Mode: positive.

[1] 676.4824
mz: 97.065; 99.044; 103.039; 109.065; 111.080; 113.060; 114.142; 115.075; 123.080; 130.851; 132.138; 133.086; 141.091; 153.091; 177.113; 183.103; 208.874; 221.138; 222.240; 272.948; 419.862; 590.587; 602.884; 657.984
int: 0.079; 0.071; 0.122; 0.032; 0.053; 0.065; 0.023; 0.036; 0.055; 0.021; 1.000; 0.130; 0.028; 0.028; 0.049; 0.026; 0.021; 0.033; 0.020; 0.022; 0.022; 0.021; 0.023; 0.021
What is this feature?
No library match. Candidate ion formulas, none certain: C36H70NO8S+ 0.69. If right, neutral C36H69NO8S, [M+H]+. If C36H70NO8S+: peaks explained: 132.138 C7H18NO+, 123.080 C8H11O+, 113.060 C6H9O2+, 111.080 C7H11O+, 103.039 C4H7O3+, 99.044 C5H7O2+, 97.065 C6H9O+. Eluted at 5.6 min.

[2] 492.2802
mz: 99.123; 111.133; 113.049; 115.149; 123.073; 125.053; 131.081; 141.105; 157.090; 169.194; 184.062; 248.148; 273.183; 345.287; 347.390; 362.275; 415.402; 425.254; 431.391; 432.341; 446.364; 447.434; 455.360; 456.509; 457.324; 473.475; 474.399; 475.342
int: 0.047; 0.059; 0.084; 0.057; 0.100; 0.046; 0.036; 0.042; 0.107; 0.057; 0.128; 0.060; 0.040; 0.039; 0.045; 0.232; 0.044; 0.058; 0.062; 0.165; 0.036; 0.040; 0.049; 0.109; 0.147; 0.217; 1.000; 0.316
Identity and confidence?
The ion is C23H42NO10+. A better scan would help confirm this. Eluted at 5.7 min.

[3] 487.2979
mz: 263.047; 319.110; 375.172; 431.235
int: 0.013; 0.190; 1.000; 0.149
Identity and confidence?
[M+H]+ of C29H43O4P; best candidate, uncertain: CC(C)(C)c1cc2c(c(C(C)(C)C)c1)OP(=O)(O)Oc1c(cc(C(C)(C)C)cc1C(C)(C)C)C2. Eluted at 6.0 min.
Assigned peaks: 431.235 = C25H36O4P+ (C4H8 lost); 375.172 = C21H28O4P+ (C8H16 lost); 319.110 = C17H20O4P+ (C12H24 lost)
Chance of each structure for C29H43O4P [M+H]+: CC(C)(C)c1cc2c(c(C(C)(C)C)c1)OP(=O)(O)Oc1c(cc(C(C)(C)C)cc1C(C)(C)C)C2, p=0.54; CC(C)(C)c1ccc2c(C(C)(C)C)c1Cc1c(C(C)(C)C)ccc(c1C(C)(C)C)OP(=O)(O)O2, p=0.04; COP1(=O)Oc2c(cc(C(C)(C)C)cc2C(C)(C)C)-c2cc(C(C)(C)C)cc(C(C)(C)C)c2O1, p=0.04; CC(C)(C)c1cc2c(c(C(C)(C)C)c1)Cc1c(cc(C(C)(C)C)cc1C(C)(C)C)OP(=O)(O)O2, p=0.04; not listed, p=0.34

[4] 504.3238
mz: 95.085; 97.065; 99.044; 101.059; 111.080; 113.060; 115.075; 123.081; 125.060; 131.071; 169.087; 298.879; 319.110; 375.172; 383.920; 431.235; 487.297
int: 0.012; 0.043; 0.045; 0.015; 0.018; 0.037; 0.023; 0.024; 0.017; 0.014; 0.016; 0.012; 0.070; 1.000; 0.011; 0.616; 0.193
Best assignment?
Tentative composition C29H47NO4P+. Eluted at 5.3 min.
Assigned peaks: 487.297 = C29H44O4P+ (NH3 lost); 431.235 = C25H36O4P+ (C4H11N lost); 375.172 = C21H28O4P+ (C8H19N lost); 319.110 = C17H20O4P+ (C12H27N lost); 97.065 = C6H9O+
Chance of each structure for C29H43O4P [M+NH4]+: CC(C)(C)c1cc2c(c(C(C)(C)C)c1)OP(=O)(O)Oc1c(cc(C(C)(C)C)cc1C(C)(C)C)C2, p=0.47; not listed, p=0.53

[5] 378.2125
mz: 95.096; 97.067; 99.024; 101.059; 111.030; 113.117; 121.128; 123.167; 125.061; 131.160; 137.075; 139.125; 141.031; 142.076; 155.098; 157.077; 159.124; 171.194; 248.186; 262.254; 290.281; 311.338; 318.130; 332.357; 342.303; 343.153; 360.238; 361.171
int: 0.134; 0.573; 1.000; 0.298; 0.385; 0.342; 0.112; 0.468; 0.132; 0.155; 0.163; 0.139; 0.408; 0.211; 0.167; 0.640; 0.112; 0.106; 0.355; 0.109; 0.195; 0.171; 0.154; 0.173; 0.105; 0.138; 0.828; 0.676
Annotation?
Tentative composition C17H32NO8+. A better scan would help confirm this. Eluted at 5.3 min.

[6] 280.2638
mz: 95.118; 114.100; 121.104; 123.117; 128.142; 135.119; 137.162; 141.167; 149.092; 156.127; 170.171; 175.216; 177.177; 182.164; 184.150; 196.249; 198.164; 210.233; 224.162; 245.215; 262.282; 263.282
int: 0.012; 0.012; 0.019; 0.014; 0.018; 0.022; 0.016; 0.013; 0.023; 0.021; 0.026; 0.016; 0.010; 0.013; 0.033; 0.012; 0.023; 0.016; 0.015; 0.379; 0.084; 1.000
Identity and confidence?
The ion is C18H34NO+. A better scan would help confirm this. Some main peaks are unassigned, so the spectrum may be mixed. Eluted at 5.9 min.

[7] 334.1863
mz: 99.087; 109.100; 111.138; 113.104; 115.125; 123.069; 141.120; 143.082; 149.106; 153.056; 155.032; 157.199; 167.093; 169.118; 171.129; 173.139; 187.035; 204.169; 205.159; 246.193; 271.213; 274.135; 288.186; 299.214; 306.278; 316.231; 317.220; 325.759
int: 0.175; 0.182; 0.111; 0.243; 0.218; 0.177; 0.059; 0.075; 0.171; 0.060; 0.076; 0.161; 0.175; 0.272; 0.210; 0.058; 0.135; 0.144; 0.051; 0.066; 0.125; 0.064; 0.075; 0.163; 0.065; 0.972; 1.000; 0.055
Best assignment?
The ion is C15H28NO7+. A better scan would help confirm this. Eluted at 5.9 min.

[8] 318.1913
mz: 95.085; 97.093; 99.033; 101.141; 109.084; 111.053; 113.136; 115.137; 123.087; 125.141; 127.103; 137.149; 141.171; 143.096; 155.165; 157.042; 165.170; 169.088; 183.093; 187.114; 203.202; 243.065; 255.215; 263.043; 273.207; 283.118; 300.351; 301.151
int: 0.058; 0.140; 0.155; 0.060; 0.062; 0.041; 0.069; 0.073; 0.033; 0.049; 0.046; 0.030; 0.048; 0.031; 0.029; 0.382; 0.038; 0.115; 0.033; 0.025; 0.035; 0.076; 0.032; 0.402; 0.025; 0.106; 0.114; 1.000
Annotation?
The ion is C15H28NO6+. A better scan would help confirm this. Eluted at 5.7 min.

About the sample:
Sample origin: Homo sapiens
Acquired on: LTQ Velos ETD
Material: blood plasma
Method: LC-MS/MS lipidomics positive mode
Clinical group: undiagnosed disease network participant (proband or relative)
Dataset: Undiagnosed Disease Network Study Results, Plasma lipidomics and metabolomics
